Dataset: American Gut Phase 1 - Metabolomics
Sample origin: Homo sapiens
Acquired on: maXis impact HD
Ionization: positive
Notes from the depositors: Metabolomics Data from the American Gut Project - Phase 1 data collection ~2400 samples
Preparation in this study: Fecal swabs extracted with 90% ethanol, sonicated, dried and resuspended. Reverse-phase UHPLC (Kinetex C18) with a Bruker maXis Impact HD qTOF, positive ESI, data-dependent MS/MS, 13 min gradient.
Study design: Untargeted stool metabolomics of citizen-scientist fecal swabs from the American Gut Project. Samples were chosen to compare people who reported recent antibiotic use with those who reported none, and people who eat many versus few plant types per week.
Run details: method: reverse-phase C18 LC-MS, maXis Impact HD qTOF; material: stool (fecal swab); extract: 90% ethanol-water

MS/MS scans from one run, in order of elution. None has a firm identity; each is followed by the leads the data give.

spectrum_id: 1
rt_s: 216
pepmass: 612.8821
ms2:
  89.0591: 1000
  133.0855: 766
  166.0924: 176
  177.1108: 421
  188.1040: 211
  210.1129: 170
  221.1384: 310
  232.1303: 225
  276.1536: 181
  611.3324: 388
By mass alone: 133.0855 C6H13O3+, 89.0591 C4H9O2+. Often a marker: 133.0855 (polyethylene glycol unit), 89.0591 (polyethylene glycol unit); isomers are possible.

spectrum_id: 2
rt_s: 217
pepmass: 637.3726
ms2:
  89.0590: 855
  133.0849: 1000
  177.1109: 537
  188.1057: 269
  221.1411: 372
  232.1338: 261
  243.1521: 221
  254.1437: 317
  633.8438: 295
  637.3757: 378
By mass alone: 89.0590 C4H9O2+. Often a marker: 89.0590 (polyethylene glycol unit); isomers are possible.

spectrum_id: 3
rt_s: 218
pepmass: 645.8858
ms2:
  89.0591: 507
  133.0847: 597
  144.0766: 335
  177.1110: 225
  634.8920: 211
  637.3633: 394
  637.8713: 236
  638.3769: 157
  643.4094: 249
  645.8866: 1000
By mass alone: 89.0591 C4H9O2+. Often a marker: 89.0591 (polyethylene glycol unit); isomers are possible.

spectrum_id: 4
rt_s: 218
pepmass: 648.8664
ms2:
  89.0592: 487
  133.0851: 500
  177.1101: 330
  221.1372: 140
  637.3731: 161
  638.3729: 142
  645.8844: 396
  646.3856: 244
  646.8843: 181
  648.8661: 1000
By mass alone: 133.0851 C6H13O3+, 89.0592 C4H9O2+. Often a marker: 133.0851 (polyethylene glycol unit), 89.0592 (polyethylene glycol unit); isomers are possible.

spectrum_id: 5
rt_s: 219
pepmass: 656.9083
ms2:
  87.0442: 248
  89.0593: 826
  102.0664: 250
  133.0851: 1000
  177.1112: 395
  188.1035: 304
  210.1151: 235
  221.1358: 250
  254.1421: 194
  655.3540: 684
By mass alone: 133.0851 C6H13O3+, 89.0593 C4H9O2+, 87.0442 C4H7O2+. Often a marker: 133.0851 (polyethylene glycol unit), 89.0593 (polyethylene glycol unit); isomers are possible.

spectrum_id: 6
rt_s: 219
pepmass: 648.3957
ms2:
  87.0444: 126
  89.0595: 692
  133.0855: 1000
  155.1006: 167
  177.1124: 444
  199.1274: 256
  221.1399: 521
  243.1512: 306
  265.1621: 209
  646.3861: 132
Ion formula probably C32H58NO12+. A better scan would help confirm this.
Peaks: 87.0444 C4H7O2+; 89.0595 C4H9O2+; 133.0855 C6H13O3+; 177.1124 C8H17O4+; 221.1399 C13H19NO2+•

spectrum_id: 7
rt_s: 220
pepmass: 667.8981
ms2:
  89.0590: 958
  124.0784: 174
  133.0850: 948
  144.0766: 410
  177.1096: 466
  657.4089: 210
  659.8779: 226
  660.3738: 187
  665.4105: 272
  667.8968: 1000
By mass alone: 89.0590 C4H9O2+. Often a marker: 89.0590 (polyethylene glycol unit); isomers are possible.

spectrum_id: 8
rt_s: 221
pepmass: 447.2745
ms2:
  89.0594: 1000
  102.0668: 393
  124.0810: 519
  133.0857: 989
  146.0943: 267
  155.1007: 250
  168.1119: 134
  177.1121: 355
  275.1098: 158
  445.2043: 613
Ion formula probably C26H39O6+. A better scan would help confirm this.

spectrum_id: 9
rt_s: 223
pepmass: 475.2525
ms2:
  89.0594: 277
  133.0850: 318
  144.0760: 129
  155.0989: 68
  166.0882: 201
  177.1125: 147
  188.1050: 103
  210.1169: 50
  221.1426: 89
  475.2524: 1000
By mass alone: 144.0760 C5H10N3O2+, 89.0594 C4H9O2+. Often a marker: 89.0594 (polyethylene glycol unit); isomers are possible.

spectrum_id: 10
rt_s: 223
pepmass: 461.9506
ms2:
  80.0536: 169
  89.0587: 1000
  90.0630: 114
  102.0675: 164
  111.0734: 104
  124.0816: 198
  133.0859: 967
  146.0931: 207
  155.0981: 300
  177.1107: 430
By mass alone: 133.0859 C6H13O3+, 89.0587 C4H9O2+. Often a marker: 133.0859 (polyethylene glycol unit), 89.0587 (polyethylene glycol unit); isomers are possible.

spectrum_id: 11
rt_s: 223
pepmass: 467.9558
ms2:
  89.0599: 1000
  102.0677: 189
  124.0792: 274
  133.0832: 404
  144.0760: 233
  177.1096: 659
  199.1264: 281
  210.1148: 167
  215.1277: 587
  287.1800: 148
By mass alone: 144.0760 C5H10N3O2+, 89.0599 C4H9O2+. Often a marker: 89.0599 (polyethylene glycol unit); isomers are possible.

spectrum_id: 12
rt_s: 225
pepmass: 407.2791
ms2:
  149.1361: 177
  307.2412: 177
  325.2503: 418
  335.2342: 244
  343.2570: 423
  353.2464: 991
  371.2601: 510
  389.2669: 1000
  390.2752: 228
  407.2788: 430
Likely formula C24H38O5 ([M+H]+, ion C24H39O5+). Class: Steroids and steroid derivatives.
Candidates for C24H38O5 [M+H]+, with the chance of each: CC1CC(=O)C(C)(CCC(=O)O)C2CCC3(C)C(C(C)CCC(=O)O)CCC3C12 (4%); 3alpha,12beta-Dihydroxy-11-oxo-5beta-cholan-24-oic Acid, CC(CCC(=O)O)C1CCC2C3CCC4CC(O)CCC4(C)C3C(=O)C(O)C12C (4%); 3-alpha-7-beta-12-keto, CC(CCC(=O)O)C1CCC2C3C(O)CC4CC(O)CCC4(C)C3CC(=O)C12C (3%); other (89%)
Peaks: 307.2412 C23H31+; 325.2503 C23H33O+ (loss of CH6O4); 335.2342 C24H31O+ (loss of H8O4); 353.2464 C24H33O2+ (loss of 3 H2O); 389.2669 C24H37O4+ (loss of H2O); 390.2752 C24H38O4+•; 407.2788 precursor

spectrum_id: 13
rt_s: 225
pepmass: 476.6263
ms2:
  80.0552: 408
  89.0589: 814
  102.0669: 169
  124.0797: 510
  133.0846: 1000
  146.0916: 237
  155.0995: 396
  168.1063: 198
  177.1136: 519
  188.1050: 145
By mass alone: 146.0916 C5H12N3O2+, 89.0589 C4H9O2+. Often a marker: 89.0589 (polyethylene glycol unit); isomers are possible.

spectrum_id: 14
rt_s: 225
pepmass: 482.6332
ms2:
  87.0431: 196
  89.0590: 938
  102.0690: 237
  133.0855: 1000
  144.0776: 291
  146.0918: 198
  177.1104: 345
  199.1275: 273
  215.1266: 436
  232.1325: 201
By mass alone: 146.0918 C5H12N3O2+, 133.0855 C6H13O3+, 89.0590 C4H9O2+, 87.0431 C4H7O2+. Often a marker: 133.0855 (polyethylene glycol unit), 89.0590 (polyethylene glycol unit); isomers are possible.

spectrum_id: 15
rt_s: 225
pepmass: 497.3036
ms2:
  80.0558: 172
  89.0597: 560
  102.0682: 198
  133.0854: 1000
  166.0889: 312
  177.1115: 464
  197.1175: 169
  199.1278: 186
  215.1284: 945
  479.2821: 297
By mass alone: 133.0854 C6H13O3+, 89.0597 C4H9O2+. Often a marker: 133.0854 (polyethylene glycol unit), 89.0597 (polyethylene glycol unit); isomers are possible.
